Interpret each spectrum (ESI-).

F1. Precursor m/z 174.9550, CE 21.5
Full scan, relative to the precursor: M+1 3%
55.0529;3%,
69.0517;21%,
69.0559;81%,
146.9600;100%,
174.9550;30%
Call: Reads as inorganic or metal-containing ion. A better scan would help confirm this. (p = 0.78). Retention time: 800 s.

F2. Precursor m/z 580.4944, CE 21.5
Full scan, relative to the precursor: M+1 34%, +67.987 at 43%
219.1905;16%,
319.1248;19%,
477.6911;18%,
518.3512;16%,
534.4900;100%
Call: Tentative composition C35H66NO5-. (p = 0.90). Retention time: 800 s.
Assigned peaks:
- 534.4900: C34H64NO3- (loss of CH2O2)

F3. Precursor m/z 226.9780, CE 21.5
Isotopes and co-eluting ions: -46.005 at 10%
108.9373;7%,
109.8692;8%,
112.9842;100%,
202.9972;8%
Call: Reads as inorganic or metal-containing ion. (p = 0.65). Retention time: 801 s.

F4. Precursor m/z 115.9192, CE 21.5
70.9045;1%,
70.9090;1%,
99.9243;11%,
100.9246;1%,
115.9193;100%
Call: Reads as inorganic or metal-containing ion. A better scan would help confirm this. (p = 0.78). Retention time: 802 s.

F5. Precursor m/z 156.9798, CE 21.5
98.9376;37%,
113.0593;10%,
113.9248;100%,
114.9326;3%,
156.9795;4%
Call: Reads as inorganic or metal-containing ion. (p = 0.80). Retention time: 806 s.

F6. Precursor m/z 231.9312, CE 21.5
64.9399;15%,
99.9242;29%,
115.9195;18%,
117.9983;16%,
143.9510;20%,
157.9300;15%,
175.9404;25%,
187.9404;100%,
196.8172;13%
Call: Reads as inorganic or metal-containing ion. (p = 0.80). Retention time: 806 s.

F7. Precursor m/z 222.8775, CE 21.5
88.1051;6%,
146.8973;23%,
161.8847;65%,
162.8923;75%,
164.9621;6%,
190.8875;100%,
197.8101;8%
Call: Reads as inorganic or metal-containing ion. (p = 0.80). Retention time: 807 s.

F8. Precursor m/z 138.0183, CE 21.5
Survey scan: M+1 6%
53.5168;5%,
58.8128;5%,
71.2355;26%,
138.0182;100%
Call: Reads as inorganic or metal-containing ion. A better scan would help confirm this. (p = 0.78). Retention time: 807 s.

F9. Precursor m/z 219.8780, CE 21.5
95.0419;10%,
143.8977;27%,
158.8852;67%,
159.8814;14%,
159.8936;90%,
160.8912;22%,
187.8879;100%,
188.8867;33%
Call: Reads as inorganic or metal-containing ion. (p = 0.80). Retention time: 811 s.

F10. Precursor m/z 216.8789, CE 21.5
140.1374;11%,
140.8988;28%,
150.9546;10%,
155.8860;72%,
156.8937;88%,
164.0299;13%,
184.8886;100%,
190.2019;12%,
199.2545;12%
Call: Reads as inorganic or metal-containing ion. (p = 0.80). Retention time: 812 s.

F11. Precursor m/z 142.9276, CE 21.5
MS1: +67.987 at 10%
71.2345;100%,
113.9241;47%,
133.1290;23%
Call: Reads as inorganic or metal-containing ion. A better scan would help confirm this. (p = 0.78). Retention time: 817 s.

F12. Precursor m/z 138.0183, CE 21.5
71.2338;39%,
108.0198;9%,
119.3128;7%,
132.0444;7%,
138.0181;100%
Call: Reads as inorganic or metal-containing ion. A better scan would help confirm this. (p = 0.78). Retention time: 818 s.

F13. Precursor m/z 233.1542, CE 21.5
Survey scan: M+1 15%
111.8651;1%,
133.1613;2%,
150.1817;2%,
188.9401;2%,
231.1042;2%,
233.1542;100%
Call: Tentative composition C15H21O2-. A better scan would help confirm this. Retention time: 820 s.

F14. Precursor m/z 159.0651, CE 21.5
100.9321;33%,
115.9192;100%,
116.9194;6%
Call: Reads as inorganic or metal-containing ion. (p = 0.80) The spectrum may be mixed. Retention time: 822 s.

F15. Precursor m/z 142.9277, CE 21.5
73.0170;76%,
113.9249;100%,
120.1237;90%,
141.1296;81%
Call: Reads as inorganic or metal-containing ion. A better scan would help confirm this. (p = 0.78). Retention time: 828 s.

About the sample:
Organism: Solanum lycopersicum
MS platform: Thermo Q Exactive Plus Orbitrap
Study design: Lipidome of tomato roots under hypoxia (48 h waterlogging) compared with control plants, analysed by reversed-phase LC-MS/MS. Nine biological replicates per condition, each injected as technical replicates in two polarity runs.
Material: roots
Method: C30 reversed phase, negative mode
Extract: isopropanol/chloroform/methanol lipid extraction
Strain: Moneymaker
Treatment: control (no waterlogging)
Project: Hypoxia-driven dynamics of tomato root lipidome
